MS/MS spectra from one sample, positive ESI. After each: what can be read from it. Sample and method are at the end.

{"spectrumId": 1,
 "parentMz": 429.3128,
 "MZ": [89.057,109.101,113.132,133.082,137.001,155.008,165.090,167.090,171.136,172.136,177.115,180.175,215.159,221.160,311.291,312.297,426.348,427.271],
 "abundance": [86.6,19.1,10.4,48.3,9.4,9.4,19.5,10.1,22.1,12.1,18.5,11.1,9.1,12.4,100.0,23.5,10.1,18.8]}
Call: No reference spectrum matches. No confident formula. Low-mass fragments fit 113.132 C8H17+, 109.101 C8H13+, 89.057 C4H9O2+. RT = 8.0 min

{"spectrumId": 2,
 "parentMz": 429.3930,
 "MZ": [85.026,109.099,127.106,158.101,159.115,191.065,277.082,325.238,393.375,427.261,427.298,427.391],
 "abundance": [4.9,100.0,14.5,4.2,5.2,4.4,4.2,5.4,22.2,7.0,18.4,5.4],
 "label": ["C4H5O2+","C8H13+","","","C12H15+","","","","","","",""]}
Call: The ion is C26H53O4+. A better scan would help confirm this. Estimated probability 0.91. RT = 8.4 min

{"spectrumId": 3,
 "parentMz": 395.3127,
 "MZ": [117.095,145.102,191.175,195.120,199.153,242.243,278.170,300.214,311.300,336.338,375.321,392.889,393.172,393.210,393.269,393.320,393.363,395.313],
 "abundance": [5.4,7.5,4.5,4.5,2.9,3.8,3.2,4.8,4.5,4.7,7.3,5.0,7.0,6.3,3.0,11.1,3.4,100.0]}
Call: Ion formula probably C24H43O4+. A better scan would help confirm this. RT = 8.2 min

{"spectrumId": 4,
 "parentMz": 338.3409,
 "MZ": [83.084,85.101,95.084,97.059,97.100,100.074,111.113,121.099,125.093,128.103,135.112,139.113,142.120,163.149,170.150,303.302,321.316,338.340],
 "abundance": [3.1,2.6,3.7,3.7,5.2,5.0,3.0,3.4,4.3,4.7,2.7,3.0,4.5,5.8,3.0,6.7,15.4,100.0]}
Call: Ion formula probably C22H44NO+. RT = 8.4 min

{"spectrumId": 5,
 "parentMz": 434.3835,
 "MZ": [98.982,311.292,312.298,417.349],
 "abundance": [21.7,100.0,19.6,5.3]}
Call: The ion is C24H52NO5+. Much of the strong signal is not assigned to this ion. RT = 8.2 min

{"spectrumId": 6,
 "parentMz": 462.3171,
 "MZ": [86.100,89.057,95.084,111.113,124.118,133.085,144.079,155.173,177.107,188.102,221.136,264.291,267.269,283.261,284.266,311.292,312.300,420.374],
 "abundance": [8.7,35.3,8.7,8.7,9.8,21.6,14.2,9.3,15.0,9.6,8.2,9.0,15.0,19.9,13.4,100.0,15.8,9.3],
 "label": ["","","C7H11+","","","","","","","","","","","C18H35O2+","","C20H39O2+","",""]}
Call: Ion formula probably C27H44NO5+. A better scan would help confirm this. Estimated probability 0.86. RT = 8.0 min.
Possible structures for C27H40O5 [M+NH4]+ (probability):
Nummularogenin, CC1CCC2(OC1)OC1CC3C4CCC5CC(O)C(=O)CC5(C)C4CC(=O)C3(C)C1C2C 0.11
CC1CCC2(OC1)OC1CC3C4CCC5CC(O)CCC5(C)C4C(=O)C(=O)C3(C)C1C2C 0.08
CC1COC2(OC3CC4C5CCC6CC(O)CCC6(C)C5CC(=O)C4(C)C3C2C)C(=O)C1 0.07
Kammogenin, CC1CCC2(OC1)OC1CC3C4CC=C5CC(O)C(O)CC5(C)C4CC(=O)C3(C)C1C2C 0.06
CC1CCC2(OC1)OC1CC3C4CCC5=CC(O)C(O)CC5(C)C4CC(=O)C3(C)C1C2C 0.04
other 0.64

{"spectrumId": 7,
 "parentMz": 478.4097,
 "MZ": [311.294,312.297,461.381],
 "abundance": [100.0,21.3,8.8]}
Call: The ion is C26H56NO6+. Much of the strong signal is not assigned to this ion. RT = 8.2 min

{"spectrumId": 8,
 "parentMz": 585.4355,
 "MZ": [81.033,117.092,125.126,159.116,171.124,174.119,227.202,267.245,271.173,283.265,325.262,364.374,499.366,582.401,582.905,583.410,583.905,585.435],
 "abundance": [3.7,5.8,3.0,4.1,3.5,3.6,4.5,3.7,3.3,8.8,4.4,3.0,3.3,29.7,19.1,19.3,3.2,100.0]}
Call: Ion formula probably C33H61O8+. A better scan would help confirm this. RT = 8.5 min

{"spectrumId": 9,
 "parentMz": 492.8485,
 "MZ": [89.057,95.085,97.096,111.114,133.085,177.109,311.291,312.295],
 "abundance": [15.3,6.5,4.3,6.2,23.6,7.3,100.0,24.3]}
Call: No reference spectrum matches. No confident formula. Low-mass fragments fit 111.114 C8H15+, 95.085 C7H11+, 89.057 C4H9O2+. RT = 7.9 min

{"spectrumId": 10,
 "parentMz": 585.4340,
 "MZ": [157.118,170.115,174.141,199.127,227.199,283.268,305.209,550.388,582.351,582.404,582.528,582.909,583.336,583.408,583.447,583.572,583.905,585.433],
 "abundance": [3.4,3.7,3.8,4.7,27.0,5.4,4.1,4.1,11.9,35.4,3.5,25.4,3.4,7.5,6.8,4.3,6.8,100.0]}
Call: Ion formula probably C33H61O8+. A better scan would help confirm this. RT = 8.5 min

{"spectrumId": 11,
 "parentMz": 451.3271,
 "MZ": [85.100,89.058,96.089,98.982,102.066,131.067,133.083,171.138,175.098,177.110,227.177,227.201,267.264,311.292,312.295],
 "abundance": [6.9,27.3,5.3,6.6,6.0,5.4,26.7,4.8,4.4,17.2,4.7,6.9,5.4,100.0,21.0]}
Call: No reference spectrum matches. No confident formula. Low-mass fragments fit 89.058 C4H9O2+, 85.100 C6H13+. RT = 7.9 min

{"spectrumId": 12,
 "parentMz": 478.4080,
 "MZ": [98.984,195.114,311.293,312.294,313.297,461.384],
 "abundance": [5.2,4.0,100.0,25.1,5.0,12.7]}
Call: The ion is C26H56NO6+. Much of the strong signal is not assigned to this ion. RT = 8.1 min

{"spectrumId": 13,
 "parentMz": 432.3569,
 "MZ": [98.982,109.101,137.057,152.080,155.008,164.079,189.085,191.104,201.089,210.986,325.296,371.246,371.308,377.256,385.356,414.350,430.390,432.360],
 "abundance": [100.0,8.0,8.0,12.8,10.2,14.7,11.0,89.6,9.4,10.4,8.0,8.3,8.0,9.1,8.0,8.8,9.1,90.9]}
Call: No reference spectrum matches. No confident formula. Low-mass fragments fit 109.101 C8H13+. RT = 8.4 min

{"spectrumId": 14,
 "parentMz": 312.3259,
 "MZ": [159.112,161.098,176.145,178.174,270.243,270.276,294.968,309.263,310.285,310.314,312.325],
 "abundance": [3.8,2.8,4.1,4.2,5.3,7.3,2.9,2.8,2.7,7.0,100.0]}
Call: The ion is C20H42NO+. A better scan would help confirm this. RT = 8.2 min

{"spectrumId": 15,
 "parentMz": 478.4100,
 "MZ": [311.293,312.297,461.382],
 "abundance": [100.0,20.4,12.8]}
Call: The ion is C26H56NO6+. Much of the strong signal is not assigned to this ion. RT = 8.2 min

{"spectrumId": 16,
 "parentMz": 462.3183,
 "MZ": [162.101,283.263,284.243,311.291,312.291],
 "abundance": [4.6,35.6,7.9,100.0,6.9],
 "label": ["","C18H35O2+","","C20H39O2+",""]}
Call: Ion formula probably C27H44NO5+. A better scan would help confirm this. Estimated probability 0.86. RT = 8.0 min.
Possible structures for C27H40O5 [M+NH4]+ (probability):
CC1CCC2(OC1)OC1CC3C4CCC5CC(O)CCC5(C)C4C(=O)C(=O)C3(C)C1C2C 0.11
Nummularogenin, CC1CCC2(OC1)OC1CC3C4CCC5CC(O)C(=O)CC5(C)C4CC(=O)C3(C)C1C2C 0.10
CC1COC2(OC3CC4C5CCC6CC(O)CCC6(C)C5CC(=O)C4(C)C3C2C)C(=O)C1 0.09
CC1CCC2(OC1)OC1CC3C4CCC5=CC(O)C(O)CC5(C)C4CC(=O)C3(C)C1C2C 0.03
other 0.67

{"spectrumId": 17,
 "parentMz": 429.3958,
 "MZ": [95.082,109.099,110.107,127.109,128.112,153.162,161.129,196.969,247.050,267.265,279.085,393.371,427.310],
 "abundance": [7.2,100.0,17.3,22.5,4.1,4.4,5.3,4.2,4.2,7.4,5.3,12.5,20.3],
 "label": ["","C8H13+","","","","C11H21+","","","","C18H35O+","","C26H49O2+ (2 H2O lost)",""]}
Call: The ion is C26H53O4+. A better scan would help confirm this. Estimated probability 0.91. RT = 8.4 min

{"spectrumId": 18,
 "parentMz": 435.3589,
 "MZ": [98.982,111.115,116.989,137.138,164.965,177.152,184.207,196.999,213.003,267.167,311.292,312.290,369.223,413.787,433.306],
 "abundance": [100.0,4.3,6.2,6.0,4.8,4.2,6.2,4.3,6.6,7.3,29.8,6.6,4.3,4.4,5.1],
 "label": ["H4O4P+","C8H15+","","","","","","","","C12H28O4P+","","","","",""]}
Call: Ion formula probably C24H52O4P+. Estimated probability 0.61. RT = 8.3 min.
Possible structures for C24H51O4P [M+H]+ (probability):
didodecyl hydrogen phosphate, CCCCCCCCCCCCOP(=O)(O)OCCCCCCCCCCCC 0.49
other 0.51

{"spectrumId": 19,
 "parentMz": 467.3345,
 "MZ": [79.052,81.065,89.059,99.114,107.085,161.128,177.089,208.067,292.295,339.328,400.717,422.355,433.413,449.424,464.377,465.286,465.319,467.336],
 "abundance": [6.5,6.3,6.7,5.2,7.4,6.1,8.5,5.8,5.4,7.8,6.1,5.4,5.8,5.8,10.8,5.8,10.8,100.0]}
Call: Ion formula probably C27H47O6+. A better scan would help confirm this. RT = 8.5 min

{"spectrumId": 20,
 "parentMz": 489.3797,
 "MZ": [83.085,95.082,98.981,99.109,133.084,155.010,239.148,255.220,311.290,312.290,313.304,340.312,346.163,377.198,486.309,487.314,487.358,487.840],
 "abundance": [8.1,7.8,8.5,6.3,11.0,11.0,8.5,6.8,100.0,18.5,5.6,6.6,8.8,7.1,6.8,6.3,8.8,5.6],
 "label": ["C6H11+","","","","","","C10H23O6+","","C20H39O2+","","C20H41O2+","","","","","","",""]}
Call: Ion formula probably C27H53O7+. Estimated probability 0.59. RT = 8.5 min

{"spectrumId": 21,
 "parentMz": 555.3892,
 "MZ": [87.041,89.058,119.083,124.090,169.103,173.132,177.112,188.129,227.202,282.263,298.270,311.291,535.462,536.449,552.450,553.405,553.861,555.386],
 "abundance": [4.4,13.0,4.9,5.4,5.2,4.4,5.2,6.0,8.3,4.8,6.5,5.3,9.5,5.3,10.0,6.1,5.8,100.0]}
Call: Ion formula probably C29H56NaO8+. Another ion of the same compound would help confirm this. RT = 8.5 min

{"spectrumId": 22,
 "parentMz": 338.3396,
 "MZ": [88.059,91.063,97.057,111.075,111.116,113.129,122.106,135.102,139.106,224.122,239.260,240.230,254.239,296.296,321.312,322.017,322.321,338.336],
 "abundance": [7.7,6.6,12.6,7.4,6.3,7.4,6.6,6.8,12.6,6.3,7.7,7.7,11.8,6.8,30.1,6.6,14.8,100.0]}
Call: Ion formula probably C22H44NO+. RT = 8.3 min

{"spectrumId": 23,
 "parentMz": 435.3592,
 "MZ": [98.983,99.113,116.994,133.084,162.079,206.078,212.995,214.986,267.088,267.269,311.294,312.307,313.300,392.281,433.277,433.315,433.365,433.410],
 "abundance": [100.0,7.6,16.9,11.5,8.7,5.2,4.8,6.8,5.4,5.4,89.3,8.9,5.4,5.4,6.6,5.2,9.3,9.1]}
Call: Tentatively didodecyl hydrogen phosphate, CCCCCCCCCCCCOP(=O)(O)OCCCCCCCCCCCC or a related isomer (C24H51O4P, [M+H]+). RT = 8.2 min

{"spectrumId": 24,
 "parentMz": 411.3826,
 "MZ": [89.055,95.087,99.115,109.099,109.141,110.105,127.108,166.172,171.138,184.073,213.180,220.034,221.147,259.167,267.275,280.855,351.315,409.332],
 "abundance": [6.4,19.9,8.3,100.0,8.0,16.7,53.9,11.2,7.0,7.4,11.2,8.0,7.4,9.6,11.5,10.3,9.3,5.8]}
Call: Ion formula probably C26H51O3+. RT = 8.4 min

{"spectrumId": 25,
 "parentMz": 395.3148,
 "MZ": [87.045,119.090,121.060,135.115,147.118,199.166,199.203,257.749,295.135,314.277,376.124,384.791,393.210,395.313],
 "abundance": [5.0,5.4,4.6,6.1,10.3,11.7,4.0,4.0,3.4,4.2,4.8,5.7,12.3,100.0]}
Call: Ion formula probably C24H43O4+. A better scan would help confirm this. RT = 8.2 min

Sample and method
Organism: Homo sapiens
Instrument: maXis
Study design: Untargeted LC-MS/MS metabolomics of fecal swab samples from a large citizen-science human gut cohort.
Clinical group: unhealthy (not otherwise specified)
Extract: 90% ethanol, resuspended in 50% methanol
Material: feces
Project: AmericanGut3K dataset
MassIVE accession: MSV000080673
